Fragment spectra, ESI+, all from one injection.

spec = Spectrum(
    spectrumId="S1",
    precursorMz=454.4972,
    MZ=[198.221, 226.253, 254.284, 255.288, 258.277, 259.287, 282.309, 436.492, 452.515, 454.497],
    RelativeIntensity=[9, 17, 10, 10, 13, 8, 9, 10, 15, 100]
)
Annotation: Tentative composition C30H64NO+. tR 739 s.

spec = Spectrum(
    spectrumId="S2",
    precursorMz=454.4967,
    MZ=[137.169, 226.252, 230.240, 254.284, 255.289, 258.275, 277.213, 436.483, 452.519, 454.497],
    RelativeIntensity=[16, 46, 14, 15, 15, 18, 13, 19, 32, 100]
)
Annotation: Ion formula C30H64NO+; adduct and structure open. A better scan would help confirm this. Much of the strong signal is not assigned to this ion. tR 647 s.

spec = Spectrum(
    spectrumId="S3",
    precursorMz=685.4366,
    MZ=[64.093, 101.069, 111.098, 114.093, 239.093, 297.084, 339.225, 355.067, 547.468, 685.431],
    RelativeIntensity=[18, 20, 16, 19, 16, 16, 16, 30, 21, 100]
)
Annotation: Tentative composition C42H63NaO4P+. This ion alone may not settle the call. tR 675 s.

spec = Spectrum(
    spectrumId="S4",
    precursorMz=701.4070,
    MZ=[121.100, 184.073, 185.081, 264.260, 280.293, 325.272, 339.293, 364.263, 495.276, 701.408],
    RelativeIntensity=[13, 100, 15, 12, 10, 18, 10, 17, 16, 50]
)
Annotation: Fragments with one fitting formula: 121.100 C9H13+. Formula candidates: C41H54FN4O5+, score 0.33. tR 648 s.

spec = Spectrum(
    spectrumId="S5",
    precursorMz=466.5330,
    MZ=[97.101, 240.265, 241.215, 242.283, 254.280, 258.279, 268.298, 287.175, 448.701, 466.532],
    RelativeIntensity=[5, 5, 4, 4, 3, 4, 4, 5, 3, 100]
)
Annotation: Tentative composition C32H68N+. A better scan would help confirm this. tR 734 s.

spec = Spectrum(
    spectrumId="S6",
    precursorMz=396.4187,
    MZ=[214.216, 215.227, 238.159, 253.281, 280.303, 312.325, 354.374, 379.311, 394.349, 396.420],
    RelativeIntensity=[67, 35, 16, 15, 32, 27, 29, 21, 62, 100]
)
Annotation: Tentative composition C26H54NO+. A better scan would help confirm this. Much of the strong signal is not assigned to this ion. tR 682 s.

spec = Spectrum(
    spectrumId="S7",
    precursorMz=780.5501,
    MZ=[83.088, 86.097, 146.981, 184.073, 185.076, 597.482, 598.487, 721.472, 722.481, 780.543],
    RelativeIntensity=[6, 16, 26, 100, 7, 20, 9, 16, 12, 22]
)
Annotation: Losses from the precursor: C3H9N to 721.472. Tentative composition C42H80NNaO8P+. Likely class: Glycerophospholipids. Estimated probability 0.62. tR 680 s.

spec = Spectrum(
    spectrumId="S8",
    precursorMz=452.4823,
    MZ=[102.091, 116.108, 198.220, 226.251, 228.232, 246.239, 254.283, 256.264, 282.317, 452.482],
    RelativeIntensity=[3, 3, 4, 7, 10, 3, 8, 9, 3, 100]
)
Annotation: Tentative composition C30H62NO+. tR 705 s.

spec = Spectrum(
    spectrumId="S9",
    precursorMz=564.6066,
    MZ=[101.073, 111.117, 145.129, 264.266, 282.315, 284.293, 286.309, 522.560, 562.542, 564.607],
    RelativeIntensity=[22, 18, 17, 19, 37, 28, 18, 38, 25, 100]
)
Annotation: Losses from the precursor: C3H6 to 522.560. Tentative composition C38H78NO+. A better scan would help confirm this. tR 740 s.

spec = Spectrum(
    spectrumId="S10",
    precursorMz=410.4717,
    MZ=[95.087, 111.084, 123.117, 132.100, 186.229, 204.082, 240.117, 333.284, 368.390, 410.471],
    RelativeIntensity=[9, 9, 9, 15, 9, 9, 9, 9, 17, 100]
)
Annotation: Tentative composition C28H60N+. A better scan would help confirm this. tR 722 s.

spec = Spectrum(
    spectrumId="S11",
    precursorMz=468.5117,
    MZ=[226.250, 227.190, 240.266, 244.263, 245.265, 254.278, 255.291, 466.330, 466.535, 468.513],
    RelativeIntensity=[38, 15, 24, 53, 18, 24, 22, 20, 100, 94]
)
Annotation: Tentative composition C31H66NO+. A better scan would help confirm this. Much of the strong signal is not assigned to this ion. tR 686 s.

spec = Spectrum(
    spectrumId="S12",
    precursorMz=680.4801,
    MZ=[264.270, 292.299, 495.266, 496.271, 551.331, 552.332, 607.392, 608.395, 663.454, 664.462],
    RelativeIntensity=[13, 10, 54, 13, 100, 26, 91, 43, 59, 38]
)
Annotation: Losses from the precursor: NH3 to 663.454. [M+NH4]+ of C42H63O4P, probably Tris(2,4-di-tert-butylphenyl)phosphate, CC(C)(C)c1ccc(OP(=O)(Oc2ccc(C(C)(C)C)cc2C(C)(C)C)Oc2ccc(C(C)(C)C)cc2C(C)(C)C)c(C(C)(C)C)c1. Likely class: Organic phosphoric acids and derivatives. Estimated probability 0.83. tR 638 s.
Candidates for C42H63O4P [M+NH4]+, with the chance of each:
  Tris(2,4-di-tert-butylphenyl)phosphate, CC(C)(C)c1ccc(OP(=O)(Oc2ccc(C(C)(C)C)cc2C(C)(C)C)Oc2ccc(C(C)(C)C)cc2C(C)(C)C)c(C(C)(C)C)c1, p=0.83
  none of these, p=0.17

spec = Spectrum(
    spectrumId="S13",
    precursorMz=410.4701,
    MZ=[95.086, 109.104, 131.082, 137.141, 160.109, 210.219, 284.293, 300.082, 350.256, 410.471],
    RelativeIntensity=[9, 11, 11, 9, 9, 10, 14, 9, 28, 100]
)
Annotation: Tentative composition C28H60N+. A better scan would help confirm this. tR 692 s.

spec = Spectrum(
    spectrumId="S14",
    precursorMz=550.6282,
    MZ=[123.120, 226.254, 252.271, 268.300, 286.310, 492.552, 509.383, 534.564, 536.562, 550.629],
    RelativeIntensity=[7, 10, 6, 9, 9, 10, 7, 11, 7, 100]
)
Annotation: Tentative composition C38H80N+. tR 709 s.

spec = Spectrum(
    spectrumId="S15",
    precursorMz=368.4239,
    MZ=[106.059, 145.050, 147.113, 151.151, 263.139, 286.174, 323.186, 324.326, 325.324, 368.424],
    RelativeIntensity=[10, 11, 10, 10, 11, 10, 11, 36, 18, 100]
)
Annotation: Tentative composition C25H54N+. A better scan would help confirm this. tR 689 s.

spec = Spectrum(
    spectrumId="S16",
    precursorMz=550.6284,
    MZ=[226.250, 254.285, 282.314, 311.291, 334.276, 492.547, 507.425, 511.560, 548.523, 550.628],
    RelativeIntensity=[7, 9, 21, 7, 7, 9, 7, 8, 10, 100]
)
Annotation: Tentative composition C38H80N+. tR 679 s.

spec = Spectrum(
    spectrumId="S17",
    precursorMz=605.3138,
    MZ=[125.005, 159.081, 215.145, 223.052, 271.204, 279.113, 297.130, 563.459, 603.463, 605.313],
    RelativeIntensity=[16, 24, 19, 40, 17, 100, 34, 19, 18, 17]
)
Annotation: Tentatively Bis (2,4-di-tert-butylphenyl) pentaerythritol diphosphite, CC(C)(C)c1ccc(OP2OCC3(CO2)COP(Oc2ccc(C(C)(C)C)cc2C(C)(C)C)OC3)c(C(C)(C)C)c1 (C33H50O6P2, [M+H]+). tR 689 s.

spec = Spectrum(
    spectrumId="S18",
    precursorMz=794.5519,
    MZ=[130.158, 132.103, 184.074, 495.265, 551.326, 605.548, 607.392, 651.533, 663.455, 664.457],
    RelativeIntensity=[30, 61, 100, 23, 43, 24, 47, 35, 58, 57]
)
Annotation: Fragments with one fitting formula: 132.103 C6H14NO2+, 130.158 C8H20N+. tR 639 s.

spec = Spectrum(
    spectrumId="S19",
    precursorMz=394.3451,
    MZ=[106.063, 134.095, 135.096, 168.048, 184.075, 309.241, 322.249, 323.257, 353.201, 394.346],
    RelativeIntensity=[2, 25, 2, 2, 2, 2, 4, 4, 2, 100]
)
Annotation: Likely formula C28H43N ([M+H]+, ion C28H44N+). Estimated probability 0.74. tR 646 s.
Candidates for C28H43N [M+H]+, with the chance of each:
  DODPA, CC(C)(C)CC(C)(C)c1ccc(Nc2ccc(C(C)(C)CC(C)(C)C)cc2)cc1, p=0.30
  CCC(C)CC(C)(C)c1ccc(Nc2ccc(C(C)(C)CC(C)(C)C)cc2)cc1, p=0.04
  none of these, p=0.66

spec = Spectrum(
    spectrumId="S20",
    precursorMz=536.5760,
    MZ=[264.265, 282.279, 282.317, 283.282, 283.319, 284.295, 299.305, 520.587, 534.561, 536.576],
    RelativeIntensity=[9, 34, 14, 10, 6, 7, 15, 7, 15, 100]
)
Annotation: Tentative composition C36H74NO+. tR 666 s.

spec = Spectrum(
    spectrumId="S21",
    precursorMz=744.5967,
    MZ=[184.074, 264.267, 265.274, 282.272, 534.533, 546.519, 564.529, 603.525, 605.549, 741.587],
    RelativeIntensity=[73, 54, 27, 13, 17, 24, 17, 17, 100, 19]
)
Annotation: Losses from the precursor: C6H12O6 to 564.529. tR 724 s.

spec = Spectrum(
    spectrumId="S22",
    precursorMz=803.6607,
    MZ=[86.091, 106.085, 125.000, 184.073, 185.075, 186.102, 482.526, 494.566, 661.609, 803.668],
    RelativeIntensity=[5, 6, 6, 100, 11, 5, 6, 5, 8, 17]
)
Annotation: Tentatively the lipid SM 40:1;O3 (C45H91N2O7P, [M+H]+). Estimated probability 0.57. tR 742 s.

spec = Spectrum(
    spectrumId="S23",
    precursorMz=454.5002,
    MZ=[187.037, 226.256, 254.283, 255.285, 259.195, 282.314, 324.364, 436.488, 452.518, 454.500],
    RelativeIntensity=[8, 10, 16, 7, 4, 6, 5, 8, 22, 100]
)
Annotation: Losses from the precursor: H2O to 436.488. Ion formula C30H64NO+; adduct and structure open. A better scan would help confirm this. tR 678 s.

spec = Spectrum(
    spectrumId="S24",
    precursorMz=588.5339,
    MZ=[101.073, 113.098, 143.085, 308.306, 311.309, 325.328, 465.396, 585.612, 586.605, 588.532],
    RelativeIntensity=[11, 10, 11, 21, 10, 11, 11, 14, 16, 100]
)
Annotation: Ion formula C36H71NNaO3+; adduct and structure open. This ion alone may not settle the call. tR 719 s.

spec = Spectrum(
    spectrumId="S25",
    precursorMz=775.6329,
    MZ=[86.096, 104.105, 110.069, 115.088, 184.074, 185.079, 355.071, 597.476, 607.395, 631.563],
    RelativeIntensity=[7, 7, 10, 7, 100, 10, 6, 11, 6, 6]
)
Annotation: Likely formula C43H87N2O7P ([M+H]+, ion C43H88N2O7P+). Estimated probability 0.83. tR 665 s.

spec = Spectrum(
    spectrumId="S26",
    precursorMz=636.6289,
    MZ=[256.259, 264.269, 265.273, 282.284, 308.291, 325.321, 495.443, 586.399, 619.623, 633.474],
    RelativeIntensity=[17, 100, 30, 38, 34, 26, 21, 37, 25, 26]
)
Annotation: Tentatively the lipid Cer 41:1;O2 (C41H81NO3, [M+H]+). Much of the strong signal is not assigned to this ion. tR 677 s.

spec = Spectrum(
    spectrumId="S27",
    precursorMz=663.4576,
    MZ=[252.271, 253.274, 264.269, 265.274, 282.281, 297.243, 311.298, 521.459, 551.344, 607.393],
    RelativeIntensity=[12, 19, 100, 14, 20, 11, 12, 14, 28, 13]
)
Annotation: Losses from the precursor: C4H8 to 607.393. Ion formula C42H64O4P+; adduct and structure open. A better scan would help confirm this. Much of the strong signal is not assigned to this ion. tR 674 s.

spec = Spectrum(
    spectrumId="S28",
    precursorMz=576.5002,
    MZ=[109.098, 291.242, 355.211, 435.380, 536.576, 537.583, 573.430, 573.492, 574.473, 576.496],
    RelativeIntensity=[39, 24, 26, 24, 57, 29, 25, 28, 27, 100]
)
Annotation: Tentative composition C36H66NO4+. tR 727 s.

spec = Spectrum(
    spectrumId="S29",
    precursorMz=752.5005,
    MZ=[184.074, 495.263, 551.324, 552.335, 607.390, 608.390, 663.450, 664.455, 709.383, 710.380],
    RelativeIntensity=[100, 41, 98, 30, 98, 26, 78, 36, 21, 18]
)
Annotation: Not annotated. tR 653 s.

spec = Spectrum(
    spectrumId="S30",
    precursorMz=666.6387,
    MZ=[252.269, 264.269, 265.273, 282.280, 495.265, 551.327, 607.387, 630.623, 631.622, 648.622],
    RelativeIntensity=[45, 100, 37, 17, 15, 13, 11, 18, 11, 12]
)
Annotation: Likely formula C42H83NO4 ([M+H]+, ion C42H84NO4+). Likely class: Sphingolipids. Estimated probability 0.95. tR 666 s.

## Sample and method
Species named by the depositors: Pseudomonas aeruginosa group
Acquired on: maXis
Health: cystic fibrosis
Setting: pH 5.5
Material: sputum culture in artificial CF medium
Data set: WinCF pH Experiments
Keywords: cystic fibrosis
